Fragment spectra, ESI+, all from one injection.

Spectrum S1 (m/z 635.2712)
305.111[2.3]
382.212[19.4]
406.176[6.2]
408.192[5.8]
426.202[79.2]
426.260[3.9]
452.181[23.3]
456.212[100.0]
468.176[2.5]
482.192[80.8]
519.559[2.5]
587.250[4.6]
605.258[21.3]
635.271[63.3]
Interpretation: Tentative composition C33H39N4O9+. It comes off at 297 s.

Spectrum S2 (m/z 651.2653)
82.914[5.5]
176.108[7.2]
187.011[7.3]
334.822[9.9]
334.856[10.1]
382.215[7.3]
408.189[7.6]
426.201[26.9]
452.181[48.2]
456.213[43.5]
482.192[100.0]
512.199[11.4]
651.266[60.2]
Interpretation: Likely formula C33H38N4O10 ([M+H]+, ion C33H39N4O10+). This scan alone may not settle the call. It comes off at 298 s.

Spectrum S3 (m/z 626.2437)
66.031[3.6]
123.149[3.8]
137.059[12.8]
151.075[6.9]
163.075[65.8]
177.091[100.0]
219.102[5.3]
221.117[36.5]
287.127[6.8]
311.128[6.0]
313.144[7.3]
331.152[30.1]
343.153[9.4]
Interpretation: Likely formula C29H36O14 ([M+NH4]+, ion C29H40NO14+). It comes off at 299 s.
Candidates for C29H36O14 [M+NH4]+, with the chance of each: COc1cc(C2Oc3c(OC)cc(CCCO)cc3C2COC2OC(COC(=O)CC(=O)O)C(O)C(O)C2O)ccc1O (in silico), p=0.19; other, p=0.81

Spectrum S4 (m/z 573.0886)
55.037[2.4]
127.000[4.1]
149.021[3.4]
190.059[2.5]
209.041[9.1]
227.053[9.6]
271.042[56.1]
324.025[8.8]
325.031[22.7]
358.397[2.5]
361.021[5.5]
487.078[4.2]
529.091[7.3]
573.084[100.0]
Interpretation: [M+Na]+ of C24H22O15; a weak lead is Quercetin 3-O-malonylglucoside, O=C(O)CC(=O)OCC1OC(Oc2c(-c3ccc(O)c(O)c3)oc3cc(O)cc(O)c3c2=O)C(O)C(O)C1O or something close to it. Likely class: Flavonoids. It comes off at 300 s.
Candidates for C24H22O15 [M+Na]+, with the chance of each: Quercetin 3-O-malonylglucoside, O=C(O)CC(=O)OCC1OC(Oc2c(-c3ccc(O)c(O)c3)oc3cc(O)cc(O)c3c2=O)C(O)C(O)C1O, p=0.53; O=C(O)CC(=O)OC1C(O)C(CO)OC(Oc2c(-c3ccc(O)c(O)c3)oc3cc(O)cc(O)c3c2=O)C1O, p=0.07; O=C(O)CC(=O)OC1C(Oc2c(-c3ccc(O)c(O)c3)oc3cc(O)cc(O)c3c2=O)OC(CO)C(O)C1O, p=0.05; other, p=0.35

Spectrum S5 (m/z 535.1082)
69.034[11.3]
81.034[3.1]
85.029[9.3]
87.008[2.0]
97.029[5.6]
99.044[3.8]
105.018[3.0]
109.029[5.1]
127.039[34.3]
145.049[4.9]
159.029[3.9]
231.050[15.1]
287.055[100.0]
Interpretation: Likely UNII-Y21Y84KXUM, O=C(O)CC(=O)OCC1OC(Oc2c(-c3ccc(O)cc3)oc3cc(O)cc(O)c3c2=O)C(O)C(O)C1O or a close isomer (C24H22O14, [M+H]+). Likely class: Flavonoids. It comes off at 300 s.
Candidates for C24H22O14 [M+H]+, with the chance of each: UNII-Y21Y84KXUM, O=C(O)CC(=O)OCC1OC(Oc2c(-c3ccc(O)cc3)oc3cc(O)cc(O)c3c2=O)C(O)C(O)C1O, p=0.76; other, p=0.24

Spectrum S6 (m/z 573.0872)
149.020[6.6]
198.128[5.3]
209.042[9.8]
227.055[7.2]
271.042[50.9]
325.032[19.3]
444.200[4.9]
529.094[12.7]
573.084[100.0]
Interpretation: [M+Na]+ of C24H22O15; a weak lead is Quercetin 3-O-malonylglucoside, O=C(O)CC(=O)OCC1OC(Oc2c(-c3ccc(O)c(O)c3)oc3cc(O)cc(O)c3c2=O)C(O)C(O)C1O or something close to it. Likely class: Flavonoids. This scan alone may not settle the call. It comes off at 301 s.
Candidates for C24H22O15 [M+Na]+, with the chance of each: Quercetin 3-O-malonylglucoside, O=C(O)CC(=O)OCC1OC(Oc2c(-c3ccc(O)c(O)c3)oc3cc(O)cc(O)c3c2=O)C(O)C(O)C1O, p=0.52; O=C(O)CC(=O)OC1C(O)C(CO)OC(Oc2c(-c3ccc(O)c(O)c3)oc3cc(O)cc(O)c3c2=O)C1O, p=0.07; O=C(O)CC(=O)OC1C(Oc2c(-c3ccc(O)c(O)c3)oc3cc(O)cc(O)c3c2=O)OC(CO)C(O)C1O, p=0.04; other, p=0.37

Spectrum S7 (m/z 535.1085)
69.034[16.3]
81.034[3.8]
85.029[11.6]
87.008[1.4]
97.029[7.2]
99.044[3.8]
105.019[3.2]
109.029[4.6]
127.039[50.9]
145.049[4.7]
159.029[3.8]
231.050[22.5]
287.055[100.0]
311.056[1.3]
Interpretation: Likely UNII-Y21Y84KXUM, O=C(O)CC(=O)OCC1OC(Oc2c(-c3ccc(O)cc3)oc3cc(O)cc(O)c3c2=O)C(O)C(O)C1O or a close isomer (C24H22O14, [M+H]+). It comes off at 301 s.
Candidates for C24H22O14 [M+H]+, with the chance of each: UNII-Y21Y84KXUM, O=C(O)CC(=O)OCC1OC(Oc2c(-c3ccc(O)cc3)oc3cc(O)cc(O)c3c2=O)C(O)C(O)C1O, p=0.75; other, p=0.25

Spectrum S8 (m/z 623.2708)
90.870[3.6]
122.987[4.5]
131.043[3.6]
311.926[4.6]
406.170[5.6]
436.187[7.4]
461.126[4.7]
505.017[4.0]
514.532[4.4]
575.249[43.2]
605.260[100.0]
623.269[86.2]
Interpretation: Likely formula C32H38N4O9 ([M+H]+, ion C32H39N4O9+). This scan alone may not settle the call. It comes off at 301 s.

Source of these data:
Organism: Dryopteris
Instrument: Orbitrap Fusion
Sample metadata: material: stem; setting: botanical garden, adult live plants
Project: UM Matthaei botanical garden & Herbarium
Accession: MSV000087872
